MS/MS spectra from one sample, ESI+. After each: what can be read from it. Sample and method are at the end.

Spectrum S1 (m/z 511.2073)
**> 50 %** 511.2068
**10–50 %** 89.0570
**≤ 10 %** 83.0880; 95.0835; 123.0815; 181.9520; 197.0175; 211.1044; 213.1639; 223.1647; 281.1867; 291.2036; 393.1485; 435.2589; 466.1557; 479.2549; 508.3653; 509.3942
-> The ion is C30H32NaO6+. This ion alone may not settle the call. Eluted at 413 s.

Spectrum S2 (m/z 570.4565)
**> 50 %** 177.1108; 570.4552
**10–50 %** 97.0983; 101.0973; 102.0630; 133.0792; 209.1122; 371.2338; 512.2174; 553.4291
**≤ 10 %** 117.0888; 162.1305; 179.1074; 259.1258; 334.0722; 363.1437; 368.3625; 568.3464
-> Neutral losses: NH3 to 553.4291. The ion is C29H64NO9+. A better scan would help confirm this. Eluted at 413 s.

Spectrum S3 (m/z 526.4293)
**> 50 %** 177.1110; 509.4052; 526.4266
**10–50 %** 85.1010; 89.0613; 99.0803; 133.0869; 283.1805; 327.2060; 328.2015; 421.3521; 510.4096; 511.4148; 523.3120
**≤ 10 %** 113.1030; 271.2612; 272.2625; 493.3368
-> Neutral losses: NH3 to 509.4052. Likely formula C27H56O8 ([M+NH4]+, ion C27H60NO8+). Class: Organooxygen compounds. A better scan would help confirm this. Eluted at 414 s.
Ranked candidates for C27H56O8 [M+NH4]+: 0.18 CCCCCCCCCCCCCOCCOCCOCCOCCOCCOCCOCCO; 0.13 CC(C)CCCCCCCCCCOCCOCCOCCOCCOCCOCCOCCO; 0.69 other

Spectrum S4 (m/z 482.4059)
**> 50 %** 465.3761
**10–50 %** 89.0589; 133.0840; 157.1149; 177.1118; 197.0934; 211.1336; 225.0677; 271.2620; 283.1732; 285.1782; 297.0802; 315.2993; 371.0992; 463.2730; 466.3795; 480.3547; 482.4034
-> Best ion formula, uncertain: C25H56NO7+. A better scan would help confirm this. Eluted at 416 s.

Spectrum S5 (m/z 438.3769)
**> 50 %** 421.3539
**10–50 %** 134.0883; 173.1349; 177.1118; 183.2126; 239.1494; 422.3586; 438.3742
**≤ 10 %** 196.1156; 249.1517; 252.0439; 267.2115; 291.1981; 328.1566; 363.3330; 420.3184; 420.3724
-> Likely formula C23H48O6 ([M+NH4]+, ion C23H52NO6+). A better scan would help confirm this. Eluted at 416 s.
Ranked candidates for C23H48O6 [M+NH4]+: 0.10 2-[2-[2-[2-(2-tridecoxyethoxy)ethoxy]ethoxy]ethoxy]ethanol, CCCCCCCCCCCCCOCCOCCOCCOCCOCCO; 0.03 CC(C)CCCCCCCCCCOCCOCCOCCOCCOCCO; 0.87 other

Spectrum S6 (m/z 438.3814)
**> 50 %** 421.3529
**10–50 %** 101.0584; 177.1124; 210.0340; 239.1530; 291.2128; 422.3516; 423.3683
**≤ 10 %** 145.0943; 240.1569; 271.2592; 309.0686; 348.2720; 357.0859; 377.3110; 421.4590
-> Neutral losses: NH3 to 421.3529. Likely formula C23H48O6 ([M+NH4]+, ion C23H52NO6+). Eluted at 417 s.
Ranked candidates for C23H48O6 [M+NH4]+: 0.14 2-[2-[2-[2-(2-tridecoxyethoxy)ethoxy]ethoxy]ethoxy]ethanol, CCCCCCCCCCCCCOCCOCCOCCOCCOCCO; 0.04 CC(C)CCCCCCCCCCOCCOCCOCCOCCOCCO; 0.82 other

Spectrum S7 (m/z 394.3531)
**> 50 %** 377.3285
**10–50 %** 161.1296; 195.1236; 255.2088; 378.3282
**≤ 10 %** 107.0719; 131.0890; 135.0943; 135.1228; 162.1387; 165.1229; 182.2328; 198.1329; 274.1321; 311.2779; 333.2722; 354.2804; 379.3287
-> Neutral losses: NH3 to 377.3285. Best ion formula, uncertain: C21H48NO5+. Class: Organooxygen compounds. A better scan would help confirm this. Eluted at 418 s.

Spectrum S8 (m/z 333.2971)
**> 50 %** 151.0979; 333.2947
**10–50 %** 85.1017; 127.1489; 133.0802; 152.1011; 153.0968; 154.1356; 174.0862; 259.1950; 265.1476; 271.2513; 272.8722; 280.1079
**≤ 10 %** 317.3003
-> Fragments with one fitting formula: 127.1489 C9H19+, 85.1017 C6H13+. Eluted at 418 s.

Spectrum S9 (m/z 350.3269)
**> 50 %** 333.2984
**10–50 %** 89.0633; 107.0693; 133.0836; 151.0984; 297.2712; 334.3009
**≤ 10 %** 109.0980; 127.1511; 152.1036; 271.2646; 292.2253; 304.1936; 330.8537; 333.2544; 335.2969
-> Neutral losses: NH3 to 333.2984. [M+NH4]+ of C19H40O4; a weak lead is 2-[2-(2-tridecoxyethoxy)ethoxy]ethanol, CCCCCCCCCCCCCOCCOCCOCCO or something close to it. A better scan would help confirm this. Eluted at 418 s.
Ranked candidates for C19H40O4 [M+NH4]+: 0.65 2-[2-(2-tridecoxyethoxy)ethoxy]ethanol, CCCCCCCCCCCCCOCCOCCOCCO; 0.35 other

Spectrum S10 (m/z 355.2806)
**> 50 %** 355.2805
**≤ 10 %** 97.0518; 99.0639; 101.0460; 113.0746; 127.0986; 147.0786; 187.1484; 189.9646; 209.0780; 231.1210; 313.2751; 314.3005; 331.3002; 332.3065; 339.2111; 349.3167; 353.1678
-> Best ion formula, uncertain: C19H40NaO4+. This ion alone may not settle the call. Eluted at 418 s.

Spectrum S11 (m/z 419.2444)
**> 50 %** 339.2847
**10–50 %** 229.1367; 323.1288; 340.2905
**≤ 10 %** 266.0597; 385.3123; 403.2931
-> Likely formula C19H40O6S ([M+Na]+, ion C19H40NaO6S+). Eluted at 419 s.
Ranked candidates for C19H40O6S [M+Na]+: 0.12 [(2R)-3-hexadecoxy-2-hydroxypropyl] hydrogen sulfate, CCCCCCCCCCCCCCCCOCC(O)COS(=O)(=O)O; 0.11 2-(2-pentadecoxyethoxy)ethyl hydrogen sulfate, CCCCCCCCCCCCCCCOCCOCCOS(=O)(=O)O; 0.09 1,3-bis(2-ethylhexoxy)propan-2-yl hydrogen sulfate, CCCCC(CC)COCC(COCC(CC)CCCC)OS(=O)(=O)O; 0.05 1,3-bis(6-methylheptoxy)propan-2-yl hydrogen sulfate, CC(C)CCCCCOCC(COCCCCCC(C)C)OS(=O)(=O)O; 0.63 other

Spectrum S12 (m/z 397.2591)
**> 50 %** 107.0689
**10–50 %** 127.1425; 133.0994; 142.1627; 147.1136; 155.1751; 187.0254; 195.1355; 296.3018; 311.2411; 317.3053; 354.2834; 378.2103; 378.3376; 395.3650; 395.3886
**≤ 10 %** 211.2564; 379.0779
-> Best ion formula, uncertain: C19H41O6S+. A better scan would help confirm this. Eluted at 420 s.

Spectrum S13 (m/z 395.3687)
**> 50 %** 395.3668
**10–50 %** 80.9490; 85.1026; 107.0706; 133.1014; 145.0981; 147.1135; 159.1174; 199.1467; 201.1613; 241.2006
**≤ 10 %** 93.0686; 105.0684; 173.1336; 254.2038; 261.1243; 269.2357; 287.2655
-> The ion is C29H47+. A better scan would help confirm this. Eluted at 424 s.

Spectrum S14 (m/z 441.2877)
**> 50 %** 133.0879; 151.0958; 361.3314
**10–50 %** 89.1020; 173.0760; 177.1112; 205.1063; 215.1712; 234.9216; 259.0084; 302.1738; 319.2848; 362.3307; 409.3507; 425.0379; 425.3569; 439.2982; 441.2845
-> Neutral losses: SO3 to 361.3314. Best ion formula, uncertain: C21H45O7S+. A better scan would help confirm this. Eluted at 426 s.

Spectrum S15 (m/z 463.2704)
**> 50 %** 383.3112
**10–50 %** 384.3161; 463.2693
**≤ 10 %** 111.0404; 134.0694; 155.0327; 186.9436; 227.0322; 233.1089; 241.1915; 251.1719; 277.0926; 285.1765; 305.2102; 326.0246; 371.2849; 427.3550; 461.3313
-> Neutral losses: SO3 to 383.3112. Likely formula C21H44O7S ([M+Na]+, ion C21H44NaO7S+). A better scan would help confirm this. Eluted at 427 s.
Ranked candidates for C21H44O7S [M+Na]+: 0.33 2-[2-(2-pentadecoxyethoxy)ethoxy]ethyl hydrogen sulfate, CCCCCCCCCCCCCCCOCCOCCOCCOS(=O)(=O)O; 0.67 other

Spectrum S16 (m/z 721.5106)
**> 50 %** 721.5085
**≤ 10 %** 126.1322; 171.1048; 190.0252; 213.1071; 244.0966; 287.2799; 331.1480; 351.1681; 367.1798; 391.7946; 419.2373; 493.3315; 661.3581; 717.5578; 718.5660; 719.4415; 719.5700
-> Best ion formula, uncertain: C36H74NaO12+. This ion alone may not settle the call. Eluted at 428 s.

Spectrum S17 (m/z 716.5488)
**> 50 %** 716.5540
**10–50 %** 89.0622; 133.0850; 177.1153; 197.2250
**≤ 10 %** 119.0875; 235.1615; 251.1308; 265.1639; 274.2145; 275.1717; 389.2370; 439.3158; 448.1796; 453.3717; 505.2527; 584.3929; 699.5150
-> Best ion formula, uncertain: C36H78NO12+. Eluted at 429 s.

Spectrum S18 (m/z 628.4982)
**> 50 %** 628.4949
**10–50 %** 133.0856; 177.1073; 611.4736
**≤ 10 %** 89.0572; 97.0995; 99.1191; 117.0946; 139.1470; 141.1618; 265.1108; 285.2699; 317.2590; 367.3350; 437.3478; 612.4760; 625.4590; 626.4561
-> Neutral losses: NH3 to 611.4736. Likely formula C32H66O10 ([M+NH4]+, ion C32H70NO10+). Eluted at 430 s.
Ranked candidates for C32H66O10 [M+NH4]+: 0.44 CCCCCCCCCCCCCCOCCOCCOCCOCCOCCOCCOCCOCCOCCO; 0.56 other

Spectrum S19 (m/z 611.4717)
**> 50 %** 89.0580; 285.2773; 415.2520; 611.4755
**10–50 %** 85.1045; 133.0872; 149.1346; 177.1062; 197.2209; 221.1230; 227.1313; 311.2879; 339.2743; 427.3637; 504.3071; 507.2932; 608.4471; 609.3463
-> Best ion formula, uncertain: C32H67O10+. A better scan would help confirm this. Much of the strong signal is not assigned to this ion. Eluted at 431 s.

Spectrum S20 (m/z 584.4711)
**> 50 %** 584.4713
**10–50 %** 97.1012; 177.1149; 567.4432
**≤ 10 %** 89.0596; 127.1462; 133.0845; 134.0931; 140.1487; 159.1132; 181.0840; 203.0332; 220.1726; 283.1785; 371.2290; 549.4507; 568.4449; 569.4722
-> Neutral losses: NH3 to 567.4432. Best ion formula, uncertain: C30H66NO9+. Eluted at 431 s.

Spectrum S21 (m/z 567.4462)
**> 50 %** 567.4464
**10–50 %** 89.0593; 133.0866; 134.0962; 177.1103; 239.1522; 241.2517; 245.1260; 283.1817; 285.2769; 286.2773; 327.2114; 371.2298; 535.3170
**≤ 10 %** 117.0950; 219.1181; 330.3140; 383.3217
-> Best ion formula, uncertain: C30H63O9+. A better scan would help confirm this. Eluted at 432 s.

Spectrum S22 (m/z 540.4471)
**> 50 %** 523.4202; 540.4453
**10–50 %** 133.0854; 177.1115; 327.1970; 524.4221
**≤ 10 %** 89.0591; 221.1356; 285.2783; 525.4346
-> Neutral losses: NH3 to 523.4202. [M+NH4]+ of C28H58O8; a weak lead is CCCCCCCCCCCCCCOCCOCCOCCOCCOCCOCCOCCO or something close to it. Eluted at 432 s.
Ranked candidates for C28H58O8 [M+NH4]+: 0.63 CCCCCCCCCCCCCCOCCOCCOCCOCCOCCOCCOCCO; 0.37 other

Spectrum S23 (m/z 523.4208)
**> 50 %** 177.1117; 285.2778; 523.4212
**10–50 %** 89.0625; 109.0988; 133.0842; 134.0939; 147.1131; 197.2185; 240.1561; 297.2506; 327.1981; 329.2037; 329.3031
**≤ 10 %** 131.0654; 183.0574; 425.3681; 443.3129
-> Likely formula C28H58O8 ([M+H]+, ion C28H59O8+). Eluted at 432 s.

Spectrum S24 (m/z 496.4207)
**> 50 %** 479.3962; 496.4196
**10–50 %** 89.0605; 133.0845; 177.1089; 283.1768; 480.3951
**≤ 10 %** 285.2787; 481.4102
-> Neutral losses: NH3 to 479.3962. [M+NH4]+ of C26H54O7; a weak lead is 3,6,9,12,15,18-Hexaoxadotriacontan-1-ol, CCCCCCCCCCCCCCOCCOCCOCCOCCOCCOCCO or something close to it. Class: Organooxygen compounds. Eluted at 433 s.
Ranked candidates for C26H54O7 [M+NH4]+: 0.66 3,6,9,12,15,18-Hexaoxadotriacontan-1-ol, CCCCCCCCCCCCCCOCCOCCOCCOCCOCCOCCO; 0.34 other

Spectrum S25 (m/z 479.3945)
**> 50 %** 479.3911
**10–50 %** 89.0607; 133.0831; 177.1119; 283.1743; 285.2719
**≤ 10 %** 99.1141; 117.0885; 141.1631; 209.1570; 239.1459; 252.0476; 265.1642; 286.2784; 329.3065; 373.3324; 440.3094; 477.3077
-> Likely formula C26H54O7 ([M+H]+, ion C26H55O7+). Eluted at 434 s.

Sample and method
Sample origin: Homo sapiens
Mass spectrometer: maXis
Preparation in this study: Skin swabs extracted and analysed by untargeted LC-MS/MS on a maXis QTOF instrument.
Clinical group: healthy
Material: skin swab
Study: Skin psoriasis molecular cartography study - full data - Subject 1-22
Tags: Skin, Psoriasis
MassIVE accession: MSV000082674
